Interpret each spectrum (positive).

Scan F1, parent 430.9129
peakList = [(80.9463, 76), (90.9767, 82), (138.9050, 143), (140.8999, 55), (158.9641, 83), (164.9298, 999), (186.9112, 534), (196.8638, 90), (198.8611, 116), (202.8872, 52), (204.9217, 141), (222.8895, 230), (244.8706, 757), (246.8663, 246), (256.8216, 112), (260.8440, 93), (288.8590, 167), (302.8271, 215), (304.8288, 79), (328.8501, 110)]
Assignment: Likely inorganic or metal-containing ion. Confidence 0.80. Retention time: 0.2 min.

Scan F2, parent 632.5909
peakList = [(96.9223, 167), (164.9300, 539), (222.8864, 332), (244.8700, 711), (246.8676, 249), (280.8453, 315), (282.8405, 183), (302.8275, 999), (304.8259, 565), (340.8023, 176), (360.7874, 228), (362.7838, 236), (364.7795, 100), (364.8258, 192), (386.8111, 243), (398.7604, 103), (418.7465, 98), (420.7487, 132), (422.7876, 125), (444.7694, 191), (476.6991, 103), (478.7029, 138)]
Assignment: Likely inorganic or metal-containing ion. Confidence 0.80. Retention time: 0.2 min.

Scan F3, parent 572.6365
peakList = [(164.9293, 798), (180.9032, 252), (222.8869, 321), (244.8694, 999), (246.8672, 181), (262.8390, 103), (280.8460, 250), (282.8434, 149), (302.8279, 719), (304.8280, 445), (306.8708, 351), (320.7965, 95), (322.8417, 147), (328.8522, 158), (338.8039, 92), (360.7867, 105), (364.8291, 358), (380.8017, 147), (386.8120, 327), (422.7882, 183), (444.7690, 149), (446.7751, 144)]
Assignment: Likely inorganic or metal-containing ion. Confidence 0.80. Retention time: 0.2 min.

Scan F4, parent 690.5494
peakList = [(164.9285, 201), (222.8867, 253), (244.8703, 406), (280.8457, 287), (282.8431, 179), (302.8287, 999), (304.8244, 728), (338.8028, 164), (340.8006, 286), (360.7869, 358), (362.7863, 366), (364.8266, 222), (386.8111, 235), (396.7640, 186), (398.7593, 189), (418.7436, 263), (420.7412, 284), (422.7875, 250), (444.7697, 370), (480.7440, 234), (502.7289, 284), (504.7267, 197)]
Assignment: Likely inorganic or metal-containing ion. Confidence 0.80. Retention time: 0.3 min.

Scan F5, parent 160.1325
peakList = [(85.0894, 153), (100.1123, 141, "C6H14N+ (loss of C2H4O2)"), (101.0602, 999, "C5H9O2+ (*CC(C)OC(C)=O)"), (102.0624, 76), (117.0565, 100), (118.1233, 25), (120.0799, 26), (130.0644, 42), (160.1324, 77, "C8H18NO2+ (precursor)")]
Assignment: [M]+ of C8H18NO2, probably methacholine, CC(=O)OC(C)C[N+](C)(C)C. Class: Organonitrogen compounds. Confidence 0.73. Retention time: 0.3 min.
Structure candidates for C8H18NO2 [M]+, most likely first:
  methacholine, CC(=O)OC(C)C[N+](C)(C)C, p=73%
  other, p=27%

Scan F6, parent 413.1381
peakList = [(237.1042, 999, "C12H17N2OS+"), (238.1112, 197, "C9H20NO4S+"), (239.0999, 38), (413.1376, 102, "C18H25N2O7S+ (precursor)")]
Assignment: Ion C18H25N2O7S+, likely [M+H]+ of C18H24N2O7S; structure open. Class: Organooxygen compounds. A better scan would help confirm this. Confidence 0.72. Retention time: 0.6 min.
Structure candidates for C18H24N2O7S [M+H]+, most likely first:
  Cc1cc(OC2OC(C(=O)O)C(O)C(O)C2O)cc(C)c1NC1=NCCCS1, p=20%
  Cc1ccc(OC2OC(C(=O)O)C(O)C(O)C2O)c(C)c1NC1=NCCCS1, p=19%
  other, p=61%

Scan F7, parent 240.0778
peakList = [(125.0149, 175, "C7H6Cl+"), (127.0121, 109), (128.0609, 118), (137.0145, 162, "C8H6Cl+"), (138.9962, 75), (139.0092, 72), (141.0685, 427, "C11H9+ (loss of CH6ClNO2)"), (142.0769, 999), (143.0798, 97), (149.0150, 68, "C9H6Cl+ (loss of C3H9NO2)"), (151.0286, 70), (152.0606, 133), (163.0296, 368, "C10H8Cl+ (loss of C2H7NO2)"), (165.0262, 80), (169.0662, 205), (170.0708, 267), (177.0455, 392, "C11H10Cl+ (loss of CH5NO2)"), (179.0267, 322, "C10H8ClO+ (loss of C2H7NO)"), (181.0234, 95), (205.0405, 310, "C12H10ClO+ (loss of H2O + NH3)"), (207.0382, 73), (223.0500, 132, "C12H12ClO2+ (loss of NH3)")]
Assignment: [M+H]+ of C12H14ClNO2; a weak lead is Hydroxynorketamine, NC1(c2ccccc2Cl)CCCC(O)C1=O or something close to it. Class: Benzene and substituted derivatives. Confidence 0.52. Retention time: 1.2 min.
Structure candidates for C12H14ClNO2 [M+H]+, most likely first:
  Hydroxynorketamine, NC1(c2ccccc2Cl)CCCC(O)C1=O, p=36%
  2-amino-2-(2-chlorophenyl)-5-hydroxycyclohexan-1-one, NC1(c2ccccc2Cl)CCC(O)CC1=O, p=7%
  other, p=57%

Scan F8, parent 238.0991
peakList = [(125.0144, 999, "C7H6Cl+ chlorobenzyl"), (127.0099, 84), (130.0647, 88, "C9H8N+"), (144.0921, 69), (151.0295, 128, "C9H8Cl+ (loss of C4H9NO)"), (158.0973, 67), (163.0302, 152, "C10H8Cl+ (loss of C3H9NO)"), (165.0099, 73, "C9H6ClO+ (loss of C4H11N)"), (179.0633, 50), (189.0478, 61), (194.0724, 133, "C11H13ClN+ (loss of C2H4O)"), (207.0547, 71, "C12H12ClO+ (loss of CH5N)")]
Assignment: [M+H]+ of C13H16ClNO, probably Ketamine, CNC1(c2ccccc2Cl)CCCCC1=O. Class: Benzene and substituted derivatives. Confidence 0.80. Retention time: 3.7 min.
Structure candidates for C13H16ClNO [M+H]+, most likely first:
  Ketamine, CNC1(c2ccccc2Cl)CCCCC1=O, p=80%
  1-(2-chlorophenyl)-2-methyliminocyclohexan-1-ol, CN=C1CCCCC1(O)c1ccccc1Cl, p=5%
  other, p=15%

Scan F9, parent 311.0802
peakList = [(92.0498, 119, "C6H6N+ (*c1ccc(N)cc1)"), (108.0444, 384, "C6H6NO+"), (127.0492, 48, "C5H7N2O2+"), (141.0521, 38), (154.0605, 138, "C6H8N3O2+ (*Nc1cc(OC)nc(OC)n1)"), (155.0675, 82), (156.0107, 344, "C6H6NO2S+ (*S(=O)(=O)c1ccc(N)cc1)"), (156.0759, 999, "C6H10N3O2+ (*Nc1cc(OC)nc(OC)n1)"), (157.0110, 22), (157.0472, 39), (157.0791, 90), (173.0583, 65), (218.0222, 73, "C6H8N3O4S+ (*S(=O)(=O)Nc1cc(OC)nc(OC)n1)"), (230.0783, 32), (245.1028, 114, "C12H13N4O2+ (loss of H2O2S)"), (311.0807, 155, "C12H15N4O4S+ (precursor)")]
Assignment: [M+H]+ of C12H14N4O4S, probably Sulfadimethoxine, COc1cc(NS(=O)(=O)c2ccc(N)cc2)nc(OC)n1. Class: Benzene and substituted derivatives. Confidence 0.79. Retention time: 3.9 min.
Structure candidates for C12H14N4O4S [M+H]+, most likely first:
  Sulfadimethoxine, COc1cc(NS(=O)(=O)c2ccc(N)cc2)nc(OC)n1, p=79%
  sulphamoprine, COc1cc(OC)nc(NS(=O)(=O)c2ccc(N)cc2)n1, p=9%
  Sulfadoxine, COc1ncnc(NS(=O)(=O)c2ccc(N)cc2)c1OC, p=5%
  other, p=7%

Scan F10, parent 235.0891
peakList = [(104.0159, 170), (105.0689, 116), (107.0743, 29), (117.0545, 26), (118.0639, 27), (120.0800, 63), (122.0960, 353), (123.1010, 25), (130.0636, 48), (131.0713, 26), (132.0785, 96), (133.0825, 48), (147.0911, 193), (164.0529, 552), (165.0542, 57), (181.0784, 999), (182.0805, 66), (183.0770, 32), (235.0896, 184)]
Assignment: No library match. Tentative formulas, best first: C12H15N2OS+ (72% of fragment height). The first would be C12H14N2OS as [M+H]+. If C12H15N2OS+: main product ions: 181.0784 C9H13N2S+, 164.0529 C9H10NS+, 147.0911 C9H11N2+, 130.0636 C9H8N+, 122.0960 C8H12N+, 120.0800 C8H10N+, 105.0689 C8H9+, 104.0159 C3H6NOS+. Retention time: 4.5 min.

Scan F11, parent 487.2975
peakList = [(263.0450, 488, "C13H12O4P+"), (264.0508, 72), (319.1078, 930, "C17H20O4P+"), (320.1106, 197), (321.1161, 52), (375.1713, 999, "C21H28O4P+"), (376.1724, 322), (431.2362, 108, "C25H36O4P+ (loss of C4H8)")]
Assignment: [M+H]+ of C29H43O4P; best candidate, uncertain: CC(C)(C)c1cc2c(c(C(C)(C)C)c1)OP(=O)(O)Oc1c(cc(C(C)(C)C)cc1C(C)(C)C)C2. Class: Organic phosphoric acids and derivatives. Confidence 0.53. Retention time: 7.7 min.
Structure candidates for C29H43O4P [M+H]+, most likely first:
  CC(C)(C)c1cc2c(c(C(C)(C)C)c1)OP(=O)(O)Oc1c(cc(C(C)(C)C)cc1C(C)(C)C)C2, p=53%
  CC(C)(C)c1ccc2c(C(C)(C)C)c1Cc1c(C(C)(C)C)ccc(c1C(C)(C)C)OP(=O)(O)O2, p=4%
  COP1(=O)Oc2c(cc(C(C)(C)C)cc2C(C)(C)C)-c2cc(C(C)(C)C)cc(C(C)(C)C)c2O1, p=4%
  CC(C)(C)c1cc2c(c(C(C)(C)C)c1)Cc1c(cc(C(C)(C)C)cc1C(C)(C)C)OP(=O)(O)O2, p=4%
  other, p=35%

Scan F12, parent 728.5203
peakList = [(86.0972, 28), (146.9811, 379, "C2H5NaO4P+"), (184.0720, 999), (185.0777, 21), (211.2066, 24), (523.4743, 146), (524.4739, 49), (545.4557, 238), (546.4623, 65), (669.4429, 245, "C35H67NaO8P+ (loss of C3H9N)"), (670.4534, 87), (671.4587, 30), (728.5161, 340, "C38H76NNaO8P+ (precursor)")]
Assignment: Best ion formula, uncertain: C38H76NNaO8P+. Class: Glycerophospholipids. Confidence 0.75. Retention time: 9.3 min.

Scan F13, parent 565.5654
peakList = [(281.2939, 155, "C18H37N2+"), (282.2787, 809, "C18H36NO+"), (283.2813, 191), (299.3052, 230, "C18H39N2O+"), (300.3098, 60), (309.3265, 137, "C20H41N2+"), (310.3098, 999, "C20H40NO+"), (311.3126, 238), (312.3156, 33), (327.3357, 220, "C20H43N2O+"), (328.3376, 49), (565.5670, 94, "C36H73N2O2+ (precursor)")]
Assignment: Likely N-[2-(hexadecanoylamino)ethyl]octadecanamide, CCCCCCCCCCCCCCCCCC(=O)NCCNC(=O)CCCCCCCCCCCCCCC or a close isomer (C36H72N2O2, [M+H]+). Class: Fatty Acyls. Confidence 0.73. Retention time: 9.7 min.
Structure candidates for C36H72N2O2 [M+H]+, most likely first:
  N-[2-(hexadecanoylamino)ethyl]octadecanamide, CCCCCCCCCCCCCCCCCC(=O)NCCNC(=O)CCCCCCCCCCCCCCC, p=73%
  other, p=27%

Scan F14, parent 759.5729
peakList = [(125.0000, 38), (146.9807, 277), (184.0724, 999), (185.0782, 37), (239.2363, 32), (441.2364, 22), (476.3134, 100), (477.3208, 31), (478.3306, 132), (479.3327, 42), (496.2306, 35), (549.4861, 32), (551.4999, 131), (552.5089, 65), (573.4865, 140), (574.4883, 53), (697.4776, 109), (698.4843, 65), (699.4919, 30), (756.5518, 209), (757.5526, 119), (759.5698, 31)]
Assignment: Tentatively the lipid PC 34:2 (C42H80NO8P, [M+H]+). The selected precursor is its M+1 isotope peak. Confidence 0.59. Retention time: 9.7 min.

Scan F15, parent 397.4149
peakList = [(115.9641, 54), (124.9981, 52), (158.1897, 76, "C10H24N+"), (163.0161, 130), (186.2207, 602, "C12H28N+"), (187.2240, 81), (214.2501, 105), (397.4139, 999, "C25H53N2O+ (precursor)")]
Assignment: [M+H]+ of C25H52N2O; a weak lead is 1,3-didodecylurea, CCCCCCCCCCCCNC(=O)NCCCCCCCCCCCC or something close to it. Class: Organic carbonic acids and derivatives. Confidence 0.64. Retention time: 9.8 min.
Structure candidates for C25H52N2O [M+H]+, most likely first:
  1,3-didodecylurea, CCCCCCCCCCCCNC(=O)NCCCCCCCCCCCC, p=64%
  other, p=36%

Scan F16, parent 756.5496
peakList = [(86.0969, 38), (146.9810, 374), (184.0727, 999, "C5H15NO4P+"), (185.0753, 41), (549.4891, 78, "C35H65O4+"), (550.4892, 35), (551.5012, 81, "C35H67O4+"), (571.4684, 130, "C37H63O4+"), (572.4721, 45), (573.4838, 78, "C37H65O4+"), (574.4908, 23), (695.4615, 134), (696.4634, 49), (697.4754, 117, "C39H70O8P+ (loss of C3H9N)"), (698.4821, 51), (754.5365, 189), (756.5507, 160, "C42H79NO8P+ (precursor)")]
Assignment: Ion C42H79NO8P+, likely [M+H]+ of C42H78NO8P; structure open. Class: Glycerophospholipids. Confidence 0.87. Retention time: 9.8 min.

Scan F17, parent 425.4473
peakList = [(85.1009, 36, "C6H13+"), (114.9557, 49), (115.9632, 41), (132.9611, 34), (158.1862, 49), (186.2209, 254, "C12H28N+"), (214.2514, 181, "C14H32N+"), (215.2559, 53), (229.2284, 39, "C13H29N2O+"), (242.2819, 53, "C16H36N+"), (425.4477, 999, "C27H57N2O+ (precursor)")]
Assignment: Likely 1-dodecyl-3-tetradecylurea, CCCCCCCCCCCCCCNC(=O)NCCCCCCCCCCCC or a close isomer (C27H56N2O, [M+H]+). Class: Organic carbonic acids and derivatives. Confidence 0.72. Retention time: 10.3 min.
Structure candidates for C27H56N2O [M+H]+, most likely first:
  1-dodecyl-3-tetradecylurea, CCCCCCCCCCCCCCNC(=O)NCCCCCCCCCCCC, p=72%
  other, p=28%

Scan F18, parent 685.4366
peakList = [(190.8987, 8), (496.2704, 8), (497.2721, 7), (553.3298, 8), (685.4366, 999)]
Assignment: Best ion formula, uncertain: C42H63NaO4P+. Another ion of the same compound would help confirm this. Retention time: 11.4 min.

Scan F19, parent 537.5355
peakList = [(254.2500, 23), (281.2953, 160, "C18H37N2+"), (282.2795, 999, "C18H36NO+"), (283.2829, 181), (284.2817, 24), (299.3059, 209, "C18H39N2O+"), (300.3093, 53), (318.7931, 30), (363.7916, 21), (381.8026, 43), (426.7935, 29), (453.7887, 27), (537.5388, 43, "C34H69N2O2+ (precursor)")]
Assignment: [M+H]+ of C34H68N2O2; a weak lead is N-[2-(hexadecanoylamino)ethyl]hexadecanamide, CCCCCCCCCCCCCCCC(=O)NCCNC(=O)CCCCCCCCCCCCCCC or something close to it. Class: Fatty Acyls. A better scan would help confirm this. Confidence 0.60. Retention time: 11.4 min.
Structure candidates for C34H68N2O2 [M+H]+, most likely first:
  N-[2-(hexadecanoylamino)ethyl]hexadecanamide, CCCCCCCCCCCCCCCC(=O)NCCNC(=O)CCCCCCCCCCCCCCC, p=60%
  other, p=40%

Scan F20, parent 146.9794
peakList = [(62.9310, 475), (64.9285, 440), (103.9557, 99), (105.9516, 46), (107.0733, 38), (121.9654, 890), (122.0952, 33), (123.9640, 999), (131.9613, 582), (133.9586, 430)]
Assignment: Likely inorganic or metal-containing ion. Confidence 0.80. Retention time: 12.1 min.

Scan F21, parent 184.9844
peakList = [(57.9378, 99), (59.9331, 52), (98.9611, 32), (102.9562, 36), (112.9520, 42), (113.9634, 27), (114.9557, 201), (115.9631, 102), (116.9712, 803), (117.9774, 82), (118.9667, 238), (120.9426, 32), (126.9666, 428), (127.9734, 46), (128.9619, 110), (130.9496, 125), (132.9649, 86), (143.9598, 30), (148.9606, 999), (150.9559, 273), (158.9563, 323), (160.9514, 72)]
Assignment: Likely inorganic or metal-containing ion. Confidence 0.80. Retention time: 12.2 min.

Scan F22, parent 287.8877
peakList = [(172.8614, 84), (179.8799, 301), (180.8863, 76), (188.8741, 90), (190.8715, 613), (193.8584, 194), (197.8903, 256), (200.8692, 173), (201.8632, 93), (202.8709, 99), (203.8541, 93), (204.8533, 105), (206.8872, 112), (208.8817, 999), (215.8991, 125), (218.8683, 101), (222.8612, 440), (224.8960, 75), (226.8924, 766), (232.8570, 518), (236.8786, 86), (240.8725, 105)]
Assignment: Likely inorganic or metal-containing ion. Confidence 0.80. Retention time: 12.3 min.

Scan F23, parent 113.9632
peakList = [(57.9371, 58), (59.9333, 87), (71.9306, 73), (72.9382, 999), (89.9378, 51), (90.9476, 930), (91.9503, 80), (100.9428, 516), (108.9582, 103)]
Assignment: Likely inorganic or metal-containing ion. Confidence 0.80. Retention time: 12.3 min.

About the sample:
Sample origin: Mus musculus
MS platform: maXis
Study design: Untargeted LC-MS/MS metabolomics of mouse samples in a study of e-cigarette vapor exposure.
Sample metadata: extract: methanol; method: C18 reversed-phase UHPLC, positive mode, maXis Impact
Project: SEED - - E-cig
